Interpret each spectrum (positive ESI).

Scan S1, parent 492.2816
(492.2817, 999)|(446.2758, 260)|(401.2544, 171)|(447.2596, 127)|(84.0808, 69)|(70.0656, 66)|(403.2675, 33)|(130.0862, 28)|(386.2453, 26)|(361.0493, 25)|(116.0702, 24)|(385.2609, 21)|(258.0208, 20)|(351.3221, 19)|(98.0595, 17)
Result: Ion C24H38N5O6+, likely [M+H]+ of C24H37N5O6; structure open. RT = 2.3 min.
Structure candidates for C24H37N5O6 [M+H]+, most likely first: O=COCN1CCCN2CCN(CC(=O)O)CCCN(CC1)CC(Cc1ccc([N+](=O)[O-])cc1)C2: 0.35; other: 0.65
Fragment ions: 70.0656 = C4H8N+; 84.0808 = C5H10N+; 98.0595 = C5H8NO+; 116.0702 = C5H10NO2+; 130.0862 = C6H12NO2+; 385.2609 = C22H33N4O2+; 401.2544 = C22H33N4O3+ (C2H5NO3 lost); 446.2758 = C23H36N5O4+ (CH2O2 lost); 447.2596 = C23H35N4O5+ (CH3NO lost); 492.2817 = C24H38N5O6+ precursor

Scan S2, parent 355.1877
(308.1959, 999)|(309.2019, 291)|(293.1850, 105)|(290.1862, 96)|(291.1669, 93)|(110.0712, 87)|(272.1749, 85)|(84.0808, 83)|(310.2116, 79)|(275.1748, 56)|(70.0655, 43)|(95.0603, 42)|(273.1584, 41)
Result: Tentative composition C20H28NaO4+. The call may need more than this one scan. RT = 2.3 min

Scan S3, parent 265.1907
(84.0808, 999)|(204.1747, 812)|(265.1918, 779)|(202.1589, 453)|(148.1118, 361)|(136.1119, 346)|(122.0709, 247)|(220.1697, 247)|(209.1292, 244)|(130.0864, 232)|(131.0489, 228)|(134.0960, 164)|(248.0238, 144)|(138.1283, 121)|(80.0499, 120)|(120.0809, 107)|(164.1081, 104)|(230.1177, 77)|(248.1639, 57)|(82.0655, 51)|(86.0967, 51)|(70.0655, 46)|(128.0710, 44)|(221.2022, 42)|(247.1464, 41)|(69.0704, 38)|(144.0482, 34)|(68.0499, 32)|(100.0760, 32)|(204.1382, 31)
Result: Tentative composition C15H25N2O2+. RT = 2.3 min.
Fragment ions: 70.0655 = C4H8N+; 80.0499 = C5H6N+; 82.0655 = C5H8N+; 84.0808 = C5H10N+; 86.0967 = C5H12N+; 120.0809 = C8H10N+; 128.0710 = C6H10NO2+; 130.0864 = C6H12NO2+; 131.0489 = C9H7O+; 134.0960 = C9H12N+; 136.1119 = C9H14N+; 138.1283 = C9H16N+; 148.1118 = C10H14N+; 202.1589 = C14H20N+ (CH5NO2 lost); 204.1747 = C14H22N+ (CH3NO2 lost); 209.1292 = C11H17N2O2+ (C4H8 lost); 220.1697 = C14H22NO+ (CH3NO lost); 248.1639 = C15H22NO2+ (NH3 lost); 265.1918 = C15H25N2O2+ precursor

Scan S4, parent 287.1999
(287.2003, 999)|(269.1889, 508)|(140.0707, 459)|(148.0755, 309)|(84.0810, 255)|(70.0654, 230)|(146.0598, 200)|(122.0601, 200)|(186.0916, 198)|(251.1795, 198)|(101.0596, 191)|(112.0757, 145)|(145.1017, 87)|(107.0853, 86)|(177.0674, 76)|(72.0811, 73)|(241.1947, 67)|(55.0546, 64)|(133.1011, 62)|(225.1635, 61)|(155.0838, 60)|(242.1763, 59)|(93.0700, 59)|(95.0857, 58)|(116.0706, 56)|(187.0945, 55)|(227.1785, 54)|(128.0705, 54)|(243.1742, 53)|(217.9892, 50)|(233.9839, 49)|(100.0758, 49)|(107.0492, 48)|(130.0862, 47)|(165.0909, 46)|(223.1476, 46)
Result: Mass differences fit H2O to 269.1889, 2 H2O to 251.1795, CH2O2 to 241.1947, C2H4O2 to 227.1785. By mass alone: 145.1017 C11H13+, 133.1011 C10H13+, 107.0853 C8H11+, 107.0492 C7H7O+, 101.0596 C5H9O2+, 95.0857 C7H11+, 93.0700 C7H9+, 84.0810 C5H10N+, 72.0811 C4H10N+, 70.0654 C4H8N+, 55.0546 C4H7+. Possible markers: 84.0810 (lysine or pipecolate immonium), 70.0654 (proline immonium). RT = 2.3 min

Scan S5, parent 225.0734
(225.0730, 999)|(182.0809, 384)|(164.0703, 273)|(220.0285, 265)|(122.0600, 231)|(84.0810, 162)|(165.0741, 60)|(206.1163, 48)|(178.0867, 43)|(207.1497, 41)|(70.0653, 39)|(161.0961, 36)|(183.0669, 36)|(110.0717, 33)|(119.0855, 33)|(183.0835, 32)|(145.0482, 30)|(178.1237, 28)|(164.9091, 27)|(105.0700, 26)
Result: By mass alone: 122.0600 C7H8NO+, 70.0653 C4H8N+. RT = 2.3 min

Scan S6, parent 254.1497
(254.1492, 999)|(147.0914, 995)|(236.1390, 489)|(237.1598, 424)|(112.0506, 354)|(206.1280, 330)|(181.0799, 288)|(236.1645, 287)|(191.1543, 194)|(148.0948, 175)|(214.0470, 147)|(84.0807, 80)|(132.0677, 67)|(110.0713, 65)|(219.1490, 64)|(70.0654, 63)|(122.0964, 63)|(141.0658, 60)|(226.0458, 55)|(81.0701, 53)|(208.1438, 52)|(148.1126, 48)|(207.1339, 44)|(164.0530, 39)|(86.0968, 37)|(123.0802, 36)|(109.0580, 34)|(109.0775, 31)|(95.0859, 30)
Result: Tentative composition C12H20N3O3+. A better scan would help confirm this. RT = 2.3 min.
Fragment ions: 70.0654 = C4H8N+; 81.0701 = C6H9+; 84.0807 = C5H10N+; 110.0713 = C5H8N3+; 112.0506 = C4H6N3O+; 122.0964 = C8H12N+; 141.0658 = C6H9N2O2+; 147.0914 = C9H11N2+; 148.1126 = C10H14N+; 206.1280 = C11H16N3O+ (CH4O2 lost); 208.1438 = C11H18N3O+ (CH2O2 lost); 236.1390 = C12H18N3O2+ (H2O lost); 254.1492 = C12H20N3O3+ precursor

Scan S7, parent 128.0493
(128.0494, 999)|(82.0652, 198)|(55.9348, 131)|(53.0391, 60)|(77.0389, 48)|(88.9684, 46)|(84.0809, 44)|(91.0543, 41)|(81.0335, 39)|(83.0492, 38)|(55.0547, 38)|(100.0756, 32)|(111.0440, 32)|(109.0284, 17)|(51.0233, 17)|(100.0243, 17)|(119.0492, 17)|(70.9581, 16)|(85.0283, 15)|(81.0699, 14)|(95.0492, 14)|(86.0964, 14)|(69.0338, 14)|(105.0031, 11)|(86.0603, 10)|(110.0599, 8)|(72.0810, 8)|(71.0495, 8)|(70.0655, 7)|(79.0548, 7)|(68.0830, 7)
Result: The ion is C9H6N+. Another ion of the same compound would help confirm this. RT = 2.3 min

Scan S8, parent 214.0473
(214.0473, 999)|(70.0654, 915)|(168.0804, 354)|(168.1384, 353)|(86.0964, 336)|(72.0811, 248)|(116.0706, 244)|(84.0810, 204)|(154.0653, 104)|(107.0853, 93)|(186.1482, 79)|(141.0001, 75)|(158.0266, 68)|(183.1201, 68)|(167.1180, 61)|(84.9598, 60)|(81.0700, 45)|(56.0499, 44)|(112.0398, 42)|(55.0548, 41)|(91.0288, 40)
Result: Tentative composition C10H9NNaO3+. Another ion of the same compound would help confirm this. RT = 2.3 min

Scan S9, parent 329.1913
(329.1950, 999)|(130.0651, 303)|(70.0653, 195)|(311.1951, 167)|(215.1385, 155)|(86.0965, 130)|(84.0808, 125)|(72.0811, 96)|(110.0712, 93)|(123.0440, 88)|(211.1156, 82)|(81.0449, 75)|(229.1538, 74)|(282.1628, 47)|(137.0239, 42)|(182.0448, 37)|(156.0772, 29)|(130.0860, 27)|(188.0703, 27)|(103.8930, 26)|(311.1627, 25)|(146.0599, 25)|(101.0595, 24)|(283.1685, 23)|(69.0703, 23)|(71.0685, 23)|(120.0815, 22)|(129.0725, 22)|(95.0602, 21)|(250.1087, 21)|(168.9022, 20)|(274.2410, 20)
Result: By mass alone: 123.0440 C7H7O2+, 110.0712 C5H8N3+, 101.0595 C5H9O2+, 95.0602 C5H7N2+, 86.0965 C5H12N+, 84.0808 C5H10N+, 81.0449 C4H5N2+, 72.0811 C4H10N+, 70.0653 C4H8N+, 69.0703 C5H9+. Possible markers: 110.0712 (histidine immonium), 86.0965 (leucine or isoleucine immonium), 84.0808 (lysine or pipecolate immonium). RT = 2.3 min

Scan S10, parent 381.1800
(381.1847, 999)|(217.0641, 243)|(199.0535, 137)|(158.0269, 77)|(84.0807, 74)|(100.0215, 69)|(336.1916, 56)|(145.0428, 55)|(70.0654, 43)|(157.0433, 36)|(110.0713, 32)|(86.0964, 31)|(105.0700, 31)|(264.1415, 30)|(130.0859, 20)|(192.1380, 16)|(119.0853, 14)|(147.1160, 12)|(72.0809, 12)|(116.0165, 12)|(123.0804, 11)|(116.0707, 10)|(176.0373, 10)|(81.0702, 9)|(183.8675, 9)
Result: By mass alone: 119.0853 C9H11+, 110.0713 C5H8N3+, 105.0700 C8H9+, 86.0964 C5H12N+, 84.0807 C5H10N+, 70.0654 C4H8N+. Possible markers: 84.0807 (lysine or pipecolate immonium), 70.0654 (proline immonium). Tentative formulas, best first: C14H29N4O6S+ (score 0.12, explains 91%). RT = 2.3 min

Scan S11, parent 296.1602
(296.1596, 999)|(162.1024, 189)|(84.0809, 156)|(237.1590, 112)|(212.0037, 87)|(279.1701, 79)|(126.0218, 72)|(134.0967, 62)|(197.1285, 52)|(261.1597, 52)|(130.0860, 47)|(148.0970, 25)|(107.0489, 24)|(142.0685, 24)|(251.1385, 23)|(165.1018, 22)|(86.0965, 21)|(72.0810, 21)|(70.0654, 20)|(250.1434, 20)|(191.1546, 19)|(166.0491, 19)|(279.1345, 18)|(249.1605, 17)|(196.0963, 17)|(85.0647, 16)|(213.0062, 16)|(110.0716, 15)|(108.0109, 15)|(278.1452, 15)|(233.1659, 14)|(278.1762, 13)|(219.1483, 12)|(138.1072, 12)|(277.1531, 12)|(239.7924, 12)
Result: Tentative composition C14H22N3O4+. RT = 2.3 min.
Fragment ions: 70.0654 = C4H8N+; 72.0810 = C4H10N+; 84.0809 = C5H10N+; 85.0647 = C5H9O+; 86.0965 = C5H12N+; 107.0489 = C7H7O+; 110.0716 = C5H8N3+; 130.0860 = C6H12NO2+; 134.0967 = C9H12N+; 148.0970 = C6H14NO3+; 162.1024 = C9H12N3+; 165.1018 = C9H13N2O+; 166.0491 = C8H8NO3+; 191.1546 = C12H19N2+; 196.0963 = C10H14NO3+; 197.1285 = C10H17N2O2+ (C4H5NO2 lost); 219.1483 = C13H19N2O+ (CH3NO3 lost); 237.1590 = C13H21N2O2+ (CHNO2 lost); 251.1385 = C13H19N2O3+ (CH3NO lost); 279.1345 = C14H19N2O4+ (NH3 lost); 296.1596 = C14H22N3O4+ precursor

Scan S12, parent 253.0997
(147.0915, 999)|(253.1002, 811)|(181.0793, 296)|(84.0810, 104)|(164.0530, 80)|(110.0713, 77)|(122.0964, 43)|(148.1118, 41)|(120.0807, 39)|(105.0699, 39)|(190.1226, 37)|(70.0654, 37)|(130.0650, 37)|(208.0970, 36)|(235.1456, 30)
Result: Ion C12H17N2O2S+, likely [M+H]+ of C12H16N2O2S; structure open. Class: Benzene and substituted derivatives. RT = 2.3 min.
Structure candidates for C12H16N2O2S [M+H]+, most likely first: Cc1cccc(C)c1N=C(N)SCCC(=O)O (in silico): 0.17; other: 0.83
Fragment ions: 84.0810 = C5H10N+; 122.0964 = C8H12N+; 147.0915 = C9H11N2+; 148.1118 = C10H14N+; 164.0530 = C9H10NS+ (C3H7NO2 lost); 181.0793 = C9H13N2S+ (C3H4O2 lost); 253.1002 = C12H17N2O2S+ precursor

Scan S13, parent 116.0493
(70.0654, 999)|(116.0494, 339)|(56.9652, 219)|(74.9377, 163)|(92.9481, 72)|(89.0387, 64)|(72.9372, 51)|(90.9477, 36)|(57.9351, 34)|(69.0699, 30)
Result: Tentative composition C8H6N+. May be an in-source fragment. Some main peaks are unassigned, so the spectrum may be mixed. RT = 2.3 min

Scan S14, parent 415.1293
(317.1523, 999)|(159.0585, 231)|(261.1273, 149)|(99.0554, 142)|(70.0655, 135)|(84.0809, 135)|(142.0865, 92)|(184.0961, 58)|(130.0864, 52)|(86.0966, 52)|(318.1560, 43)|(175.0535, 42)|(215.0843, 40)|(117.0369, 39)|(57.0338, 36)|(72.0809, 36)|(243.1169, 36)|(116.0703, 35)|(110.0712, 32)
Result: [M+H]+ of C14H27N2O8PS, probably CCC(=O)SCCNC(=O)CCNC(=O)C(O)C(C)(C)COP(=O)(O)O. Class: Carboxylic acids and derivatives. RT = 2.4 min.
Structure candidates for C14H27N2O8PS [M+H]+, most likely first: CCC(=O)SCCNC(=O)CCNC(=O)C(O)C(C)(C)COP(=O)(O)O: 0.74; other: 0.26
Fragment ions: 70.0655 = C4H8N+; 84.0809 = C5H10N+; 86.0966 = C5H12N+; 99.0554 = C4H7N2O+; 130.0864 = C6H12NO2+; 142.0865 = C7H12NO2+; 159.0585 = C6H11N2OS+; 184.0961 = C9H14NO3+; 261.1273 = C11H21N2O3S+; 317.1523 = C14H25N2O4S+ (H3PO4 lost)

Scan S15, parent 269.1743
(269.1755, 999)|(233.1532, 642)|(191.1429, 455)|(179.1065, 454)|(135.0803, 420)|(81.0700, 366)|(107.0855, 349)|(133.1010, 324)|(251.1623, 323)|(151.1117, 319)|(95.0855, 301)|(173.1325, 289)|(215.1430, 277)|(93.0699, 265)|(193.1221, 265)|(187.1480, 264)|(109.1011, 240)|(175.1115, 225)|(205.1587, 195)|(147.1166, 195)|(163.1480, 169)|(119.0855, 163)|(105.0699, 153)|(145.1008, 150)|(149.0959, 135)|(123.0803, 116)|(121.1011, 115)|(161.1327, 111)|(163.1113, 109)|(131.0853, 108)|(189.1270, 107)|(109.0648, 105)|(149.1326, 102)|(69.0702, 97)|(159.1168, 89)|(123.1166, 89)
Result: Mass differences fit 2 H2O to 233.1532, 3 H2O to 215.1430, CH2O2 + H2O to 205.1587, C6H10O4 to 123.1166. By mass alone: 163.1480 C12H19+, 161.1327 C12H17+, 151.1117 C10H15O+, 149.1326 C11H17+, 149.0959 C10H13O+, 147.1166 C11H15+, 135.0803 C9H11O+, 133.1010 C10H13+, 123.1166 C9H15+, 123.0803 C8H11O+, 121.1011 C9H13+, 119.0855 C9H11+, 109.1011 C8H13+, 109.0648 C7H9O+, 107.0855 C8H11+, 105.0699 C8H9+, 95.0855 C7H11+, 93.0699 C7H9+, 81.0700 C6H9+, 69.0702 C5H9+. RT = 2.4 min

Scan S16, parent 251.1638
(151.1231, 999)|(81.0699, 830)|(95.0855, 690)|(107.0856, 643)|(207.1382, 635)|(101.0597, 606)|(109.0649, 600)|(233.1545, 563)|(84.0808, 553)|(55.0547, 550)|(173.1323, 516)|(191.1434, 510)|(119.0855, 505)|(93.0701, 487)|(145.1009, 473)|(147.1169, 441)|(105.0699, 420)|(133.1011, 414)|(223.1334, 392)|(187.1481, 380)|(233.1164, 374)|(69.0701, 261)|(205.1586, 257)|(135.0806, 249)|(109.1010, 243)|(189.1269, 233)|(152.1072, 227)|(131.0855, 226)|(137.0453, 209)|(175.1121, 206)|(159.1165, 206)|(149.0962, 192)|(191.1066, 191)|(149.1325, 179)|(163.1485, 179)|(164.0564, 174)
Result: Mass differences fit H2O to 233.1545, C2H4 to 223.1334, C2H4O2 to 191.1434, CH2O2 + H2O to 187.1481. By mass alone: 173.1323 C13H17+, 163.1485 C12H19+, 159.1165 C12H15+, 149.1325 C11H17+, 149.0962 C10H13O+, 147.1169 C11H15+, 145.1009 C11H13+, 135.0806 C9H11O+, 133.1011 C10H13+, 131.0855 C10H11+, 119.0855 C9H11+, 109.1010 C8H13+, 109.0649 C7H9O+, 107.0856 C8H11+, 105.0699 C8H9+, 101.0597 C5H9O2+, 95.0855 C7H11+, 93.0701 C7H9+, 84.0808 C5H10N+, 81.0699 C6H9+, 69.0701 C5H9+, 55.0547 C4H7+. Possible markers: 84.0808 (lysine or pipecolate immonium). RT = 2.4 min

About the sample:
Organism or sample type: Mus musculus
Mass spectrometer: Q Exactive
Preparation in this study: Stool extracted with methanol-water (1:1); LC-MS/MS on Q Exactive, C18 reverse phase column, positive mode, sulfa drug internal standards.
Sample metadata: material: stool; extract: methanol-water (1:1); time: surgery; method: C18 reverse phase, positive mode, Q Exactive; strain: C57BL/6N; sleep: sleep deprivation; latitude and longitude as deposited: 42.06 N, 87.67 W; treatment: MV
Title: ONR Primary - Stool
Keywords: sleep, GNPS, ONR, Stool, Metabolomics
Repository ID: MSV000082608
